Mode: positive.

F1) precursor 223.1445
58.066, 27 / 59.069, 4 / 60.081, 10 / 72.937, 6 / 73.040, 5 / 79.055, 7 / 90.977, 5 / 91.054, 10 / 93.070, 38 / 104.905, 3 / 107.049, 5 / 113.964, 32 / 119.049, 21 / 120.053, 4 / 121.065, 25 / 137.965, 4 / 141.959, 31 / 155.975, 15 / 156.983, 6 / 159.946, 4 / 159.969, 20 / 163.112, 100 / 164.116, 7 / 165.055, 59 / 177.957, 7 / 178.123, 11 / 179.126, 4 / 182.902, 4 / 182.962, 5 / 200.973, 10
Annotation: Ion formula probably C12H19N2O2+. tR 3.7 min.

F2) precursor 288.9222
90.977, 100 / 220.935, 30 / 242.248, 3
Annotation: Reads as inorganic or metal-containing ion. tR 4.6 min.

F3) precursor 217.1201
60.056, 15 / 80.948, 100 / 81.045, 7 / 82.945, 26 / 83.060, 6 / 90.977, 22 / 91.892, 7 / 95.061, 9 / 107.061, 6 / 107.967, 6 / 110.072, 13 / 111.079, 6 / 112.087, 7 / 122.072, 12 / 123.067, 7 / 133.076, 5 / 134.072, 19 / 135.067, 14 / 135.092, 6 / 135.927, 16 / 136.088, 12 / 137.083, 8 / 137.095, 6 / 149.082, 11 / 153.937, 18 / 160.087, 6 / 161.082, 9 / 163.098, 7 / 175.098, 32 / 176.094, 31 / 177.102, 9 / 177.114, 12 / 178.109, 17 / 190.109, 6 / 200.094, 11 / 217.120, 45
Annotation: Composition C10H13N6+; not identified further. A better scan would help confirm this. tR 7.4 min.

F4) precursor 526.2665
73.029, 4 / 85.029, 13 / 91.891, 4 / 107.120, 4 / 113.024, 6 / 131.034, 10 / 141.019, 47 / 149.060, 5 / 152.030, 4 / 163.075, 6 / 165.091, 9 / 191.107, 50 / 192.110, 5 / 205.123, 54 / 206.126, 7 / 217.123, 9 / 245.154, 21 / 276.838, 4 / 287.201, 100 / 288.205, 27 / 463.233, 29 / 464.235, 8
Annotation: C26H40NO10+; most likely C26H36O10 as [M+NH4]+. No structure assigned. tR 4.5 min.

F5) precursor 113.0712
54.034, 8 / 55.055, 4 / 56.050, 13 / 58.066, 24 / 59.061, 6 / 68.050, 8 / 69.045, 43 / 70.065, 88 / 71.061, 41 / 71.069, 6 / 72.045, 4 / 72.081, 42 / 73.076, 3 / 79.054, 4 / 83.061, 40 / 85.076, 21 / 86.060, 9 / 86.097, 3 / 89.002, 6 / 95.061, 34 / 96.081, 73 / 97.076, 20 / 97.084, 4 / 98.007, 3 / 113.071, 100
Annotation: Fragments: 71.061 C3H7N2+, 70.065 C4H8N+, 69.045 C3H5N2+. C5H9N2O+; most likely C5H8N2O as [M+H]+. No structure assigned. tR 7.3 min.

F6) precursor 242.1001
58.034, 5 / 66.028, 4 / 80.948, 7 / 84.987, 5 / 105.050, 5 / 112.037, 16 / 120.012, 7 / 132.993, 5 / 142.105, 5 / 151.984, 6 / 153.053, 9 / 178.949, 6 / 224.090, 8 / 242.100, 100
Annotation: Fragment formulas: 224.090 C9H15NNaO4+, 153.053 C6H10NaO3+, 112.037 C3H7NNaO2+. [M+Na]+ of C9H17NO5; probably pantothenic acid, CC(C)(CO)C(O)C(=O)NCCC(=O)O or a near isomer. tR 0.6 min.

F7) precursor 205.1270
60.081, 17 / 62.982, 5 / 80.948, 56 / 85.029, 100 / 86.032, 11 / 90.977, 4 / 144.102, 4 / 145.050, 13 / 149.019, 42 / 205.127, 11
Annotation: Composition C9H18NO4+; not identified further. What was isolated is the M+1 isotope of that ion. tR 0.3 min.

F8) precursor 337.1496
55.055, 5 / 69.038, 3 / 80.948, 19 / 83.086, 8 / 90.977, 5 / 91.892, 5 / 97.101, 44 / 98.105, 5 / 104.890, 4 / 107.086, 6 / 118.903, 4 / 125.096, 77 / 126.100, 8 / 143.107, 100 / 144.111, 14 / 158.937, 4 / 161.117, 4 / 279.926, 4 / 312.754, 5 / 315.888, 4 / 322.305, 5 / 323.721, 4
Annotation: C14H25O9+; most likely C14H24O9 as [M+H]+. No structure assigned. tR 2.3 min.

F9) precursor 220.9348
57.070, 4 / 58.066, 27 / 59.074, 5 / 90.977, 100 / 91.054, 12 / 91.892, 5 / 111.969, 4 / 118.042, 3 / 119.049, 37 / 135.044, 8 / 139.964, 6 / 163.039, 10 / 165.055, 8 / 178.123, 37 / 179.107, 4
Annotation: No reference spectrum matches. No formula scored well. tR 5.5 min.

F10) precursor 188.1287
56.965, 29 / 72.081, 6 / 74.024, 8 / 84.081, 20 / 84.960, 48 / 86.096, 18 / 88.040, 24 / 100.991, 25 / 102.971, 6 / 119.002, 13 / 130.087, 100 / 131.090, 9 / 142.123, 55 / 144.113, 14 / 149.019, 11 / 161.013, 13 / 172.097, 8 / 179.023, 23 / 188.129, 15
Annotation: C9H18NO3+; most likely C9H17NO3 as [M+H]+. No structure assigned. A better scan would help confirm this. tR 0.5 min.
Chance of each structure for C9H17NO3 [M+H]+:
  CC(=O)CC(C)NC(C)(C)C(=O)O (7%)
  CCC(NC(C)CC(C)=O)C(=O)O (in silico) (5%)
  3-methyl-2-(3-oxobutylamino)butanoic acid, CC(=O)CCNC(C(=O)O)C(C)C (4%)
  not listed (84%)

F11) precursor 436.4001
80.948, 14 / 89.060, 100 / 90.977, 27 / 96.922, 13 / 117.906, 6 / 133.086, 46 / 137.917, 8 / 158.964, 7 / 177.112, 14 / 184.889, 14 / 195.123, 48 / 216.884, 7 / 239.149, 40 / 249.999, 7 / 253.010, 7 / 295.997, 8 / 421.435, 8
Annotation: C24H54NO5+; most likely C24H50O5 as [M+NH4]+. No structure assigned. A better scan would help confirm this. tR 6.6 min.
Chance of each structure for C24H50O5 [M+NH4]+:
  2-[2-[2-(2-hexadecoxyethoxy)ethoxy]ethoxy]ethanol, CCCCCCCCCCCCCCCCOCCOCCOCCOCCO (46%)
  not listed (54%)

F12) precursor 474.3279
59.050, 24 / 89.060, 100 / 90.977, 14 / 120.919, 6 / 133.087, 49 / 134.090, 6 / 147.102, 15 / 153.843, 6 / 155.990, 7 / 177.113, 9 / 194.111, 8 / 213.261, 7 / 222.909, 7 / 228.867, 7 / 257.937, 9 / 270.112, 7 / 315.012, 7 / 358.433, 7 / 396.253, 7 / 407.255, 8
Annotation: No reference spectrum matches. No formula scored well. Small ions: 147.102 C7H15O3+, 133.087 C6H13O3+, 89.060 C4H9O2+, 59.050 C3H7O+. Possible markers: 133.087 (polyethylene glycol unit), 89.060 (polyethylene glycol unit). tR 3.0 min.

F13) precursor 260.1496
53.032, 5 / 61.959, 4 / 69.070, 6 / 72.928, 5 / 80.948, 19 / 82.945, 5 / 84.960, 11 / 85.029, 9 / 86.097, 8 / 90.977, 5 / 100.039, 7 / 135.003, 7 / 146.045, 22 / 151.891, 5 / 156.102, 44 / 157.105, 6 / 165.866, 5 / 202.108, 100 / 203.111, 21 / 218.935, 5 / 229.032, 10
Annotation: Ion formula probably C12H22NO5+. A better scan would help confirm this. tR 0.5 min.

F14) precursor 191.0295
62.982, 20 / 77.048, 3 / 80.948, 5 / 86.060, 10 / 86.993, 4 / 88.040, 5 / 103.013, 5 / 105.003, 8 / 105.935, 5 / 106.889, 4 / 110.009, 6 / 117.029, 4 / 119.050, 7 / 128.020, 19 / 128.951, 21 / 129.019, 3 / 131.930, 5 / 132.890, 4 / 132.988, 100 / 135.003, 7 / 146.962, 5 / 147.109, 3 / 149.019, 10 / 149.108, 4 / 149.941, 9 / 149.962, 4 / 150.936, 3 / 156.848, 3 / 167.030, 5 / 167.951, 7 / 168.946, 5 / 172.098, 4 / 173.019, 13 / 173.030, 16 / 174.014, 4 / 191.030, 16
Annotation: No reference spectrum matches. No formula scored well. Mass differences fit H2O to 173.019, C2H2O to 149.019. tR 0.4 min.

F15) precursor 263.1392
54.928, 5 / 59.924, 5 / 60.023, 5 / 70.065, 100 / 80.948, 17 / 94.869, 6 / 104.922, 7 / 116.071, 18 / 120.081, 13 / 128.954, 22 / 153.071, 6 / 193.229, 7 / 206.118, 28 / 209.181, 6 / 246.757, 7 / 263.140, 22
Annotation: C14H19N2O3+; most likely C14H18N2O3 as [M+H]+. No structure assigned. Class: Carboxylic acids and derivatives. tR 2.4 min.

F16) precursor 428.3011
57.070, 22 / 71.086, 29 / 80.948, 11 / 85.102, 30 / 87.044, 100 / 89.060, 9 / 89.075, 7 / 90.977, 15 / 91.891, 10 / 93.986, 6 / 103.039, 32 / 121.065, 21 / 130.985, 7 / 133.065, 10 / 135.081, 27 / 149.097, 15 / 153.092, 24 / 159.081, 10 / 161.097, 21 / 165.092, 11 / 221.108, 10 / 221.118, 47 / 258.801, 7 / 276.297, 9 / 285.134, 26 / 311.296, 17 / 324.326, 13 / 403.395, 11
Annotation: Main product ions: 221.118 C13H17O3+, 103.039 C4H7O3+, 87.044 C4H7O2+, 85.102 C6H13+. [M+NH4]+ of C23H38O6; a weak lead is 2-[2-[2-[2-(4-nonylphenoxy)ethoxy]ethoxy]ethoxy]acetic acid, CCCCCCCCCc1ccc(OCCOCCOCCOCC(=O)O)cc1 or something close to it. tR 5.9 min.
Chance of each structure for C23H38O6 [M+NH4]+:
  2-[2-[2-[2-(4-nonylphenoxy)ethoxy]ethoxy]ethoxy]acetic acid, CCCCCCCCCc1ccc(OCCOCCOCCOCC(=O)O)cc1 (10%)
  CCC(C)CCC(CC)c1ccc(OCCOCCOCCOCC(=O)O)cc1 (8%)
  not listed (82%)

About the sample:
Organism: Homo sapiens
MS platform: Q Exactive
Material: serum
Project: U19 T1000 Serum Untargeted Metabolomics
Keywords: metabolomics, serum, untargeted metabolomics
